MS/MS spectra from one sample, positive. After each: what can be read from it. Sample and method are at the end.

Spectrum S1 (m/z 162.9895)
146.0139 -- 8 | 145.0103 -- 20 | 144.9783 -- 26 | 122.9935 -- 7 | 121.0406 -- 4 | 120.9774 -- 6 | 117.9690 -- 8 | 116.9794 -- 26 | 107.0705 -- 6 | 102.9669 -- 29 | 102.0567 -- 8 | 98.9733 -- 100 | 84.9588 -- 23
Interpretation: Likely inorganic or metal-containing ion. Confidence 0.80. tR 2.5 min.

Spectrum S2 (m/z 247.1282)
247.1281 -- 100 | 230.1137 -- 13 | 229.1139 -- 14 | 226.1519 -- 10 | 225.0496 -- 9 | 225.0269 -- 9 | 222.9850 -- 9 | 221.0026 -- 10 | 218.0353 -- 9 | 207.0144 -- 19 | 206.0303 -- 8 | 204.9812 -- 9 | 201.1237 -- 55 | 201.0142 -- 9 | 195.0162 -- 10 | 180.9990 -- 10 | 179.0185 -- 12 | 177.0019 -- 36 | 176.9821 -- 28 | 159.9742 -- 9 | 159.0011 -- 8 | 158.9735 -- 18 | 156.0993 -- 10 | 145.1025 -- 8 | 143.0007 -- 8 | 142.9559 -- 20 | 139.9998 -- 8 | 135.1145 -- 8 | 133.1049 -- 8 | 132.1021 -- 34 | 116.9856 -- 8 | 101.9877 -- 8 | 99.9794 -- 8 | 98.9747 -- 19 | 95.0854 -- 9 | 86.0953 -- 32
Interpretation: Best ion formula, uncertain: C10H19N2O5+. tR 2.2 min.

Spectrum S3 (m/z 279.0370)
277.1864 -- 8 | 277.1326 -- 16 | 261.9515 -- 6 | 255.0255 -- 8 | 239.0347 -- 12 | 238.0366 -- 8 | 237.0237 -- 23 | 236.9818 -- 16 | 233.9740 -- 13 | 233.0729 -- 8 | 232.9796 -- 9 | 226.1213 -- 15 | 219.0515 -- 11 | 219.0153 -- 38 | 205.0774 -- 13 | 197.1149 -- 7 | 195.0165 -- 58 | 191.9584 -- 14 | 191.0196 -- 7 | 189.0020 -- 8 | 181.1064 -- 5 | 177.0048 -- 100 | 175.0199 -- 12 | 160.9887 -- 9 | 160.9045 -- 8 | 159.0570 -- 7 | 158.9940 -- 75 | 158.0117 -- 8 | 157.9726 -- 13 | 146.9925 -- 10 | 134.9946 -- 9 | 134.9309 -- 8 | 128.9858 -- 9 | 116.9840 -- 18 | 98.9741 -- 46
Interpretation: Mass differences fit C2H4O2 to 219.0153, C6H10O5 to 116.9840, C6H12O6 to 98.9741. Candidate ion formulas, none certain: C8H12N2O7P+ 0.13. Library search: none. tR 2.3 min.

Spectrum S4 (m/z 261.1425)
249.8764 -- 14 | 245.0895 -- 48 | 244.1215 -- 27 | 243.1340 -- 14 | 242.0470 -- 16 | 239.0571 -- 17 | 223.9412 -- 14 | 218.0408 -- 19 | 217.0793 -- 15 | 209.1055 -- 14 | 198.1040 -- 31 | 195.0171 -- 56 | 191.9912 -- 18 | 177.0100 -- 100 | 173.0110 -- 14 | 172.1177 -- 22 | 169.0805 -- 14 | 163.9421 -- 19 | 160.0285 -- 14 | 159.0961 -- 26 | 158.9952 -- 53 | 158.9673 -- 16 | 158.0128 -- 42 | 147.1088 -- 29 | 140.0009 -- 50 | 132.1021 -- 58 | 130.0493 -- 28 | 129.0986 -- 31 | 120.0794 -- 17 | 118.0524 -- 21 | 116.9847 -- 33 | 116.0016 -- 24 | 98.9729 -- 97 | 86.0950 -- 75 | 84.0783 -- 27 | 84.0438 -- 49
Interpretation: Mass differences fit C5H8O4 to 129.0986. Fragments with one fitting formula: 132.1021 C6H14NO2+, 130.0493 C5H8NO3+, 86.0950 C5H12N+, 84.0438 C4H6NO+. Formula: undetermined. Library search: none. tR 3.1 min.

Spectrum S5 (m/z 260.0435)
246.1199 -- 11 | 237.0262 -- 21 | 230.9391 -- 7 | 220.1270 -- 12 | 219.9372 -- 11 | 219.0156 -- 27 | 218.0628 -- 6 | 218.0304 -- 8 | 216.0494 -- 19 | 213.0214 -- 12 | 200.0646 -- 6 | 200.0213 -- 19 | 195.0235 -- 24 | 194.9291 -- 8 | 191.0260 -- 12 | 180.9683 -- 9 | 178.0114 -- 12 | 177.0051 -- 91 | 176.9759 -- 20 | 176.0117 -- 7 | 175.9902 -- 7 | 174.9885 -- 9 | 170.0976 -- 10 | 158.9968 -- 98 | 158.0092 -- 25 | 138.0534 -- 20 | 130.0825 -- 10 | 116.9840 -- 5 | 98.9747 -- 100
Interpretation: Reads as calcium adduct ion (CaC8H14NO6+). This scan alone may not settle the call. Confidence 0.78. tR 2.7 min.

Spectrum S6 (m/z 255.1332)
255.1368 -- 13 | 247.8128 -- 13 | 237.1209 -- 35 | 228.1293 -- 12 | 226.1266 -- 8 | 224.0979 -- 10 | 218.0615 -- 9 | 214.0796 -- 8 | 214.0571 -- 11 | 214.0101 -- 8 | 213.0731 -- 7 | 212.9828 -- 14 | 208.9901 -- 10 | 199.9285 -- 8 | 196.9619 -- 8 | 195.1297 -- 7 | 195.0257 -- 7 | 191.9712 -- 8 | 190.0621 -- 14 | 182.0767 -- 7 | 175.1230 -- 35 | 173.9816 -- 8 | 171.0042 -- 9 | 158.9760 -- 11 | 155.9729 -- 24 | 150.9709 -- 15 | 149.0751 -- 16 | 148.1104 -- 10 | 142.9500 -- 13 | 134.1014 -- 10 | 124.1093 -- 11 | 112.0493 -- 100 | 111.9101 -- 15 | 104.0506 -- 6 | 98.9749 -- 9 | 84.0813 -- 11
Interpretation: Best ion formula, uncertain: C12H19N2O4+. This scan alone may not settle the call. tR 3.1 min.

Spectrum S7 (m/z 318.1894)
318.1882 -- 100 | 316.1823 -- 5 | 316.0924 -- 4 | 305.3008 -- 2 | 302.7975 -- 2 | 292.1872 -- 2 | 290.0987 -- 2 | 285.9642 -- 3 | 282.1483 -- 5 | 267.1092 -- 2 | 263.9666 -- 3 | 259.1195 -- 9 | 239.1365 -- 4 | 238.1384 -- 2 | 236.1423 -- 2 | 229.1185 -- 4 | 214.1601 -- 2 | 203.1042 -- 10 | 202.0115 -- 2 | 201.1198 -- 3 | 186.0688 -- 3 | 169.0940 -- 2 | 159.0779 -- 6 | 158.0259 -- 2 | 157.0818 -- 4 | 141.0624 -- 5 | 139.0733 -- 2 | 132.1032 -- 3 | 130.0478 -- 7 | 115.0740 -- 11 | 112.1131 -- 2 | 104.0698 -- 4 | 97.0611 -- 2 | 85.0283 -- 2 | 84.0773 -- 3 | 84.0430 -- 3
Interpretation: Best ion formula, uncertain: C15H28NO6+. The call may need more than this one scan. tR 3.1 min.

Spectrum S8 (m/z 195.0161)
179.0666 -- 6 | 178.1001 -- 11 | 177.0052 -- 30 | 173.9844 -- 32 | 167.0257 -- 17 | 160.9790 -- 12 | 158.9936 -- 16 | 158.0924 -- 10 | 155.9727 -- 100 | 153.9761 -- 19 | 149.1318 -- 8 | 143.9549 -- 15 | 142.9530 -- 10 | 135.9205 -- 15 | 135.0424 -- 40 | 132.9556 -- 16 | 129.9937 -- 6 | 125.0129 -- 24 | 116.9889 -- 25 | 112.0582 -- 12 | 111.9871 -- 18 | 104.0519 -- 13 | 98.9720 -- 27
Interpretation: Likely inorganic or metal-containing ion. This scan alone may not settle the call. Confidence 0.73. tR 2.5 min.

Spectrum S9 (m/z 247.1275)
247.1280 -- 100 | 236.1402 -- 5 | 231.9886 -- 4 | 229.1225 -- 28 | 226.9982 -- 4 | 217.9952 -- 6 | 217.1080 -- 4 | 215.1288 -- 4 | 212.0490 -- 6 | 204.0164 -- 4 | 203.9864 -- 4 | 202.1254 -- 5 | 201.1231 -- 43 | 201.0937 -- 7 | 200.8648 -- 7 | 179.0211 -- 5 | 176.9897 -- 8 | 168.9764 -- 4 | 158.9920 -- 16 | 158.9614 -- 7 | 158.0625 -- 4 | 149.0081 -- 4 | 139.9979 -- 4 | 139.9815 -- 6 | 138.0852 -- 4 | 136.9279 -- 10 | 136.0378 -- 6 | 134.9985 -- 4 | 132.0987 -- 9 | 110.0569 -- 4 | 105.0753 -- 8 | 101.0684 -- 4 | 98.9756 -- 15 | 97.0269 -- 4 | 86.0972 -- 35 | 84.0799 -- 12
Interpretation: Best ion formula, uncertain: C10H19N2O5+. This scan alone may not settle the call. tR 3.0 min.

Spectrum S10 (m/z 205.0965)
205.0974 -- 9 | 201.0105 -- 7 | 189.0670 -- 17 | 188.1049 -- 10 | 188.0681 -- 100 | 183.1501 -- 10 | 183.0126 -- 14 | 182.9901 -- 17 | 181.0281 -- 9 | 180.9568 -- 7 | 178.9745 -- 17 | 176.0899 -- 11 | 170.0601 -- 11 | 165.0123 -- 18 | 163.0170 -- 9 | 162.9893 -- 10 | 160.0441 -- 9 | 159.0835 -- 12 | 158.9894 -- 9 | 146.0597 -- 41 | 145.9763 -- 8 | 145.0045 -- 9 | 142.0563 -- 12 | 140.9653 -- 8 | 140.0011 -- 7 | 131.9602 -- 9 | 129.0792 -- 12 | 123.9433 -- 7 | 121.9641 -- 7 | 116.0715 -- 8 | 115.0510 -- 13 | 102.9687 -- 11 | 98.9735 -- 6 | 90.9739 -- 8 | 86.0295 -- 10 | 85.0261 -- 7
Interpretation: Ion C11H13N2O2+, likely [M+H]+ of C11H12N2O2; structure open. tR 3.2 min.

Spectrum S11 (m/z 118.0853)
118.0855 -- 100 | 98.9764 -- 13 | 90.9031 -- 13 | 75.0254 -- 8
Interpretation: Best ion formula, uncertain: C5H12NO2+. tR 3.0 min.

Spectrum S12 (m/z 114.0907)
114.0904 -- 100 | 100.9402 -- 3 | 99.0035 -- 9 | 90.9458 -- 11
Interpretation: Best ion formula, uncertain: C6H12NO+. tR 3.1 min.

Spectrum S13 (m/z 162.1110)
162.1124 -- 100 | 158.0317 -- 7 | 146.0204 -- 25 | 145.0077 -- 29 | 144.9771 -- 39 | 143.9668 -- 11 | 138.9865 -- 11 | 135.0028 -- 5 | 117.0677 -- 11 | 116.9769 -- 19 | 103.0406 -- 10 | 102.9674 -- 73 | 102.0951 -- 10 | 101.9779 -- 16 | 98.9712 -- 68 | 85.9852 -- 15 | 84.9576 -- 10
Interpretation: Likely inorganic or metal-containing ion. This scan alone may not settle the call. Confidence 0.64. tR 2.6 min.

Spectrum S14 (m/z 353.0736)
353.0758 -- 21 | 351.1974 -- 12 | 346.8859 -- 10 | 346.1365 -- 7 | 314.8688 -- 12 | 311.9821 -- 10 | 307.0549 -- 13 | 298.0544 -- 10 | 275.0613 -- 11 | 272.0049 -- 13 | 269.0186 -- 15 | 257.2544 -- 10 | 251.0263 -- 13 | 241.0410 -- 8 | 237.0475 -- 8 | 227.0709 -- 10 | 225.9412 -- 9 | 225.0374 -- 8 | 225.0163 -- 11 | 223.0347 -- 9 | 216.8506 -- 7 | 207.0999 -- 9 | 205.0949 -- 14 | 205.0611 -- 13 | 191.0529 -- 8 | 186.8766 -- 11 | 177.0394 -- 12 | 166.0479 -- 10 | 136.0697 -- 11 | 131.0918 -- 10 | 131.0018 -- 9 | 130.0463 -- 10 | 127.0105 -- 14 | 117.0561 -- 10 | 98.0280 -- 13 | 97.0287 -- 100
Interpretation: Tentatively nicotinate mononucleotide, O=C([O-])c1ccc[n+](C2OC(COP(=O)(O)O)C(O)C2O)c1 (C11H14NO9P, [M+NH4]+). Confidence 0.58. tR 2.3 min.
Assigned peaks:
  353.0758: C11H18N2O9P+ precursor
  251.0263: C3H12N2O9P+
  225.0374: C10H9O6+
  225.0163: C6H10O7P+
  191.0529: C7H11O6+
  177.0394: C6H9O6+
  166.0479: C8H8NO3+
  97.0287: C5H5O2+
Structure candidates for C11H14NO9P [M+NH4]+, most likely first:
  nicotinate mononucleotide, O=C([O-])c1ccc[n+](C2OC(COP(=O)(O)O)C(O)C2O)c1 (0.58)
  other (0.42)

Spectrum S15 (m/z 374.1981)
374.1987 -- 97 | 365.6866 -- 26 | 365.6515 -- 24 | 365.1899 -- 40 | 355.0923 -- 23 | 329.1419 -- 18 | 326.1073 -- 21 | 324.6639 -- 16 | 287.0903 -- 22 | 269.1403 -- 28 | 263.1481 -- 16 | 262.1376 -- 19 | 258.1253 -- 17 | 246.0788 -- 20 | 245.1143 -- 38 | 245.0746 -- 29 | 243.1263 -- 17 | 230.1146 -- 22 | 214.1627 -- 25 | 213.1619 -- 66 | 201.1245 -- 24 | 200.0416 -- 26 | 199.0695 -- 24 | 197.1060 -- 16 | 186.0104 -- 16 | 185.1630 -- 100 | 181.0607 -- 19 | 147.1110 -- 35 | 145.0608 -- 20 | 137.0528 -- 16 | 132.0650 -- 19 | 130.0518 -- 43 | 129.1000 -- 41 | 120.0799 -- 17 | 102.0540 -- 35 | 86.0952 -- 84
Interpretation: Fragments with one fitting formula: 147.1110 C6H15N2O2+, 132.0650 C5H10NO3+, 120.0799 C8H10N+, 102.0540 C4H8NO2+, 86.0952 C5H12N+. Formula: undetermined. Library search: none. tR 3.2 min.

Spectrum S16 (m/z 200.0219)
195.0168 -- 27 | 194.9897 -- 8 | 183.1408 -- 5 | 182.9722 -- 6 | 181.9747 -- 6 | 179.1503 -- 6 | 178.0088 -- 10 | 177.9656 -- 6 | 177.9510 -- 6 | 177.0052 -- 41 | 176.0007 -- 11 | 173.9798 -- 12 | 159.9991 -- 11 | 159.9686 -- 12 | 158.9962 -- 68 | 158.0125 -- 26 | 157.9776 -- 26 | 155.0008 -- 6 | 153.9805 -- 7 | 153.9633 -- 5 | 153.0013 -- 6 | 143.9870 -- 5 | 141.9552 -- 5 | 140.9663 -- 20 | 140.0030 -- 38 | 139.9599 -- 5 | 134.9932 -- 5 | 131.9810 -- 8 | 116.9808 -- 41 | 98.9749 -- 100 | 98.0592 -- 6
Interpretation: Reads as calcium adduct ion (CaC6H10NO4+). Confidence 0.97. tR 2.8 min.

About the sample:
Organism: Mus musculus
Acquired on: maXis
Health: autism spectrum disorder model
Study: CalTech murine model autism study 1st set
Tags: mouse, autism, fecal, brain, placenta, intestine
